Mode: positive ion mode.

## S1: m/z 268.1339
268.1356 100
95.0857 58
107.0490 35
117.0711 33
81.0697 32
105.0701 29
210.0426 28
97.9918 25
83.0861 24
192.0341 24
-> By mass alone: 107.0490 C7H7O+, 105.0701 C8H9+, 95.0857 C7H11+, 83.0861 C6H11+, 81.0697 C6H9+. Retention time: 1131 s.

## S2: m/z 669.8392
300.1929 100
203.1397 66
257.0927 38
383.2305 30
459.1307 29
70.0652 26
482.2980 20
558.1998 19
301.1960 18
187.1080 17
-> By mass alone: 70.0652 C4H8N+. Commonly read as 70.0652 (proline immonium), though other structures fit. Retention time: 1132 s.

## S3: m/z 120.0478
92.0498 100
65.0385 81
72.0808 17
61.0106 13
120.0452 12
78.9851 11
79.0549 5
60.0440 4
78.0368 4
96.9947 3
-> By mass alone: 72.0808 C4H10N+. Retention time: 1134 s.

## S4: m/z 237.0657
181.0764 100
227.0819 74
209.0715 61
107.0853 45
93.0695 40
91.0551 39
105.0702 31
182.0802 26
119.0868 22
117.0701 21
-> Ion formula probably C14H9N2O2+. The call may need more than this one scan. Retention time: 1146 s.

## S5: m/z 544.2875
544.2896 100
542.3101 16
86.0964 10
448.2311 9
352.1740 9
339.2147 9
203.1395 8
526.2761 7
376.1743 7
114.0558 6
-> By mass alone: 114.0558 C5H8NO2+, 86.0964 C5H12N+. Commonly read as 86.0964 (leucine or isoleucine immonium), though other structures fit. Retention time: 1148 s.

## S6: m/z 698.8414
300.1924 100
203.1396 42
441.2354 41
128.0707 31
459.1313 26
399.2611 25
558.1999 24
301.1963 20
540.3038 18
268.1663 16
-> By mass alone: 128.0707 C6H10NO2+. Retention time: 1154 s.

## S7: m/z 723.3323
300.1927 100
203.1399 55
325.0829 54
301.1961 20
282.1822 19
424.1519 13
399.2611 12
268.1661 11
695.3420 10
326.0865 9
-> No annotation. Retention time: 1154 s.

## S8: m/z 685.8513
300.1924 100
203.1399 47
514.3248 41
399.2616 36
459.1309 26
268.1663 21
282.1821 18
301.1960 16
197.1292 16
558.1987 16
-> No annotation. Retention time: 1155 s.

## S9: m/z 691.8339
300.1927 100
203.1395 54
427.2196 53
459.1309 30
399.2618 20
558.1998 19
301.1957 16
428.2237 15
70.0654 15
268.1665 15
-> By mass alone: 70.0654 C4H8N+. Commonly read as 70.0654 (proline immonium), though other structures fit. Retention time: 1157 s.

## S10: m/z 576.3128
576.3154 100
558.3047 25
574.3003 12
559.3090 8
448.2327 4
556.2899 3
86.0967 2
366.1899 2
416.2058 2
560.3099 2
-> Ion C29H47NNaO9+, likely [M+Na]+ of C29H47NO9; structure open. Retention time: 1162 s.
Peaks: 86.0967: C5H12N+; 366.1899: C17H29NNaO6+; 416.2058: C21H31NNaO6+ (C8H16O3 lost); 558.3047: C29H45NNaO8+ (H2O lost); 576.3154: precursor

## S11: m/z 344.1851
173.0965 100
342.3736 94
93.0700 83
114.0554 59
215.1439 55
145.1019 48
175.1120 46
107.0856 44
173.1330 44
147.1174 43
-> Ion formula probably C20H26NO4+. Retention time: 1162 s.
Peaks: 93.0700: C7H9+; 107.0856: C8H11+; 114.0554: C5H8NO2+; 145.1019: C11H13+ (C9H13NO4 lost); 147.1174: C11H15+ (C9H11NO4 lost); 173.0965: C12H13O+ (C8H13NO3 lost); 173.1330: C13H17+ (C7H9NO4 lost); 175.1120: C12H15O+ (C8H11NO3 lost); 215.1439: C15H19O+ (C5H7NO3 lost)

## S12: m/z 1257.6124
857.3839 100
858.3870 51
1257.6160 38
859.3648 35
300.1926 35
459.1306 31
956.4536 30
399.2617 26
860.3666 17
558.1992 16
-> Tentatively Cc1c2oc3c(C)ccc(C(=O)NC4C(=O)NC(C(C)O)C(=O)N5CCCC5C(=O)N(C)CC(=O)N(C)C(C(C)C)C(=O)OC4C)c3nc-2c(C(=O)NC2C(=O)NC(C(C)C)C(=O)N3CCCC3C(=O)N(C)CC(=O)N(C)C(C(C)C)C(=O)OC2C)c(N)c1=O or a related isomer (C61H84N12O17, [M+H]+). Class: Peptidomimetics. Retention time: 1171 s.
Chance of each structure for C61H84N12O17 [M+H]+: Cc1c2oc3c(C)ccc(C(=O)NC4C(=O)NC(C(C)O)C(=O)N5CCCC5C(=O)N(C)CC(=O)N(C)C(C(C)C)C(=O)OC4C)c3nc-2c(C(=O)NC2C(=O)NC(C(C)C)C(=O)N3CCCC3C(=O)N(C)CC(=O)N(C)C(C(C)C)C(=O)OC2C)c(N)c1=O: 0.17; Cc1c2oc3c(C)ccc(C(=O)NC4C(=O)NC(C(C)C)C(=O)N5C(C)CC(O)C5C(=O)N(C)CC(=O)N(C)C(C)C(=O)OC4C)c3nc-2c(C(=O)NC2C(=O)NC(C(C)C)C(=O)N3CCCC3C(=O)N(C)CC(=O)N(C)C(C(C)C)C(=O)OC2C)c(N)c1=O (in silico): 0.05; something else: 0.78

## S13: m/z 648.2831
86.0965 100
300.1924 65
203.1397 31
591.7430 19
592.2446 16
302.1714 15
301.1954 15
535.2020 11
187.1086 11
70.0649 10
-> By mass alone: 86.0965 C5H12N+, 70.0649 C4H8N+. Commonly read as 86.0965 (leucine or isoleucine immonium), though other structures fit. Retention time: 1174 s.

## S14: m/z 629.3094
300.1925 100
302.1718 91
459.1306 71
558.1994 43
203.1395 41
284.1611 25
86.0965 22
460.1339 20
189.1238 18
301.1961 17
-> By mass alone: 86.0965 C5H12N+. Commonly read as 86.0965 (leucine or isoleucine immonium), though other structures fit. Retention time: 1175 s.

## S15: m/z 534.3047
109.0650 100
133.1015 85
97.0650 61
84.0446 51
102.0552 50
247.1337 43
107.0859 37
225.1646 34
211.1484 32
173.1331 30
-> Ion formula probably C29H44NO8+. Retention time: 1178 s.
Peaks: 84.0446: C4H6NO+; 97.0650: C6H9O+; 102.0552: C4H8NO2+; 107.0859: C8H11+; 109.0650: C7H9O+; 133.1015: C10H13+; 173.1331: C13H17+; 211.1484: C16H19+; 225.1646: C17H21+; 247.1337: C15H19O3+

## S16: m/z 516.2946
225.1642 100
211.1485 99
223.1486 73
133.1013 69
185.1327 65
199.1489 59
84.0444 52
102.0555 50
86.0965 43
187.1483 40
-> Ion formula probably C29H42NO7+. Retention time: 1179 s.
Peaks: 84.0444: C4H6NO+; 86.0965: C5H12N+; 102.0555: C4H8NO2+; 133.1013: C10H13+; 185.1327: C14H17+; 187.1483: C14H19+; 199.1489: C15H19+; 211.1485: C16H19+; 223.1486: C17H19+; 225.1642: C17H21+

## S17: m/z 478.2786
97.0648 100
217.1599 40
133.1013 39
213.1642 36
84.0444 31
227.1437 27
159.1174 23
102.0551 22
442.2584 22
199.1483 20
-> Ion C26H40NO7+, likely [M+H]+ of C26H39NO7; structure open. Retention time: 1181 s.
Peaks: 84.0444: C4H6NO+; 97.0648: C6H9O+; 102.0551: C4H8NO2+; 133.1013: C10H13+; 159.1174: C12H15+; 199.1483: C15H19+; 213.1642: C16H21+; 217.1599: C15H21O+; 227.1437: C16H19O+; 442.2584: C26H36NO5+ (2 H2O lost)

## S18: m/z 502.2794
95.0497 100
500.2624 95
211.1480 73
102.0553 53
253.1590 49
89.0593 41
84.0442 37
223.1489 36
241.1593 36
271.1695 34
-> By mass alone: 102.0553 C4H8NO2+, 95.0497 C6H7O+, 89.0593 C4H9O2+, 84.0442 C4H6NO+. Commonly read as 89.0593 (polyethylene glycol unit), 84.0442 (glutamate or glutamine fragment), though other structures fit. Retention time: 1182 s.

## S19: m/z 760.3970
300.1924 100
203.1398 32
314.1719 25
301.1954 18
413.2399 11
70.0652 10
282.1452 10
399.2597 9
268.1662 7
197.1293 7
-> By mass alone: 70.0652 C4H8N+. Retention time: 1183 s.

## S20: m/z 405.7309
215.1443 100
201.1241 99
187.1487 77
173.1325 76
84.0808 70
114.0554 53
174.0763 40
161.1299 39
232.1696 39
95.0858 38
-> By mass alone: 173.1325 C13H17+, 114.0554 C5H8NO2+, 95.0858 C7H11+, 84.0808 C5H10N+. Commonly read as 84.0808 (lysine or pipecolate immonium), though other structures fit. Retention time: 1184 s.

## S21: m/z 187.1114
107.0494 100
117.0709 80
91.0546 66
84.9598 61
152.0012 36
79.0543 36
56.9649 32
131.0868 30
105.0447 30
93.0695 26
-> By mass alone: 107.0494 C7H7O+, 93.0695 C7H9+, 91.0546 C7H7+, 79.0543 C6H7+. Commonly read as 91.0546 (benzyl or tropylium), though other structures fit. Retention time: 1184 s.

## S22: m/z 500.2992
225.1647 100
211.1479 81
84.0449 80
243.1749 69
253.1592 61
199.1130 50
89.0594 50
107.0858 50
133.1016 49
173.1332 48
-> Ion formula probably C29H42NO6+. Retention time: 1192 s.
Peaks: 84.0449: C4H6NO+; 107.0858: C8H11+; 133.1016: C10H13+; 173.1332: C13H17+; 199.1130: C14H15O+; 211.1479: C16H19+; 225.1647: C17H21+; 243.1749: C17H23O+; 253.1592: C18H21O+

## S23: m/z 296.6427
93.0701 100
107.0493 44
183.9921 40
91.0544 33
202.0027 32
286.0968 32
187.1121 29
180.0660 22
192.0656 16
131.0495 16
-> By mass alone: 93.0701 C7H9+, 91.0544 C7H7+. Commonly read as 91.0544 (benzyl or tropylium), though other structures fit. Retention time: 1192 s.

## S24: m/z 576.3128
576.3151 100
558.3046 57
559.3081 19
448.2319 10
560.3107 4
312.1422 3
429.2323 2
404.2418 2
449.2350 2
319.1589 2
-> Ion C29H47NNaO9+, likely [M+Na]+ of C29H47NO9; structure open. Retention time: 1194 s.
Peaks: 312.1422: C13H23NNaO6+; 404.2418: C21H35NNaO5+ (C8H12O4 lost); 448.2319: C22H35NNaO7+ (C7H12O2 lost); 558.3046: C29H45NNaO8+ (H2O lost); 576.3151: precursor

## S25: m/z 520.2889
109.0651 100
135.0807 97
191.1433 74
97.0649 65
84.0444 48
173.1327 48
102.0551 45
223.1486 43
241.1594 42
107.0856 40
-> Candidate ion formulas, none certain: C28H42NO8+ 0.72. Assuming C28H42NO8+: assigned ions: 241.1594 C17H21O+, 223.1486 C17H19+, 191.1433 C13H19O+, 173.1327 C13H17+, 135.0807 C9H11O+, 109.0651 C7H9O+, 107.0856 C8H11+, 97.0649 C6H9O+. Retention time: 1200 s.

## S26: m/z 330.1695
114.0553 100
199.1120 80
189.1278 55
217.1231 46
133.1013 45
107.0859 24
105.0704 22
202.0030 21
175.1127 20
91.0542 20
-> Ion C19H24NO4+, likely [M+H]+ of C19H23NO4; structure open. Retention time: 1204 s.
Peaks: 91.0542: C7H7+; 105.0704: C8H9+; 107.0859: C8H11+; 114.0553: C5H8NO2+; 133.1013: C10H13+ (C9H11NO4 lost); 175.1127: C12H15O+ (C7H9NO3 lost); 189.1278: C13H17O+ (C6H7NO3 lost); 199.1120: C14H15O+ (C5H9NO3 lost); 217.1231: C14H17O2+ (C5H7NO2 lost)

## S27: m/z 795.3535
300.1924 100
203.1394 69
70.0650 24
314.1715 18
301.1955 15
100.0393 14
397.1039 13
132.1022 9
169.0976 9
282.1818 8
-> By mass alone: 169.0976 C8H13N2O2+, 132.1022 C6H14NO2+, 100.0393 C4H6NO2+, 70.0650 C4H8N+. Commonly read as 70.0650 (proline immonium), though other structures fit. Retention time: 1210 s.

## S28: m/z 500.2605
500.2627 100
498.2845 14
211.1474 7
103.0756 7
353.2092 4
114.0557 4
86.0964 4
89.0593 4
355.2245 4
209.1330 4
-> Ion C26H39NNaO7+, likely [M+Na]+ of C26H39NO7; structure open. Another ion of the same compound would help confirm this. Retention time: 1211 s.
Peaks: 86.0964: C5H12N+; 103.0756: C5H11O2+; 114.0557: C5H8NO2+; 209.1330: C16H17+; 353.2092: C21H30NaO3+ (C5H9NO4 lost); 355.2245: C21H32NaO3+ (C5H7NO4 lost); 500.2627: precursor

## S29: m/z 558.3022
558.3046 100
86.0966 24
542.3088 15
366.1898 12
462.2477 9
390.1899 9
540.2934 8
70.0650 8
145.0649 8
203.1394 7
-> Candidate ion formulas, none certain: C29H45NNaO8+ 0.74. The first would be C29H45NO8 as [M+Na]+. Assuming C29H45NNaO8+: fragment formulas: 540.2934 C29H43NNaO7+, 390.1899 C19H29NNaO6+, 366.1898 C17H29NNaO6+, 145.0649 C10H9O+, 86.0966 C5H12N+, 70.0650 C4H8N+. Precursor loses H2O to 540.2934. Retention time: 1221 s.

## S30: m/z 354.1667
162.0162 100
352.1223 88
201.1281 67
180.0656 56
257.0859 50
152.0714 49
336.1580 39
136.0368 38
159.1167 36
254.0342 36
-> Precursor loses H2O to 336.1580. By mass alone: 159.1167 C12H15+, 152.0714 C8H10NO2+. Retention time: 1233 s.

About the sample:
Organism or sample type: Streptomyces
MS platform: maXis
Study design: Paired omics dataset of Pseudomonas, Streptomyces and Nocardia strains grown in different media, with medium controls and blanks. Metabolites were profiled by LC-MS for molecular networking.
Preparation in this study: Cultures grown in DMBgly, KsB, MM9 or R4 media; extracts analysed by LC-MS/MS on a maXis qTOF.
Strain: DH12
Medium: R4
Data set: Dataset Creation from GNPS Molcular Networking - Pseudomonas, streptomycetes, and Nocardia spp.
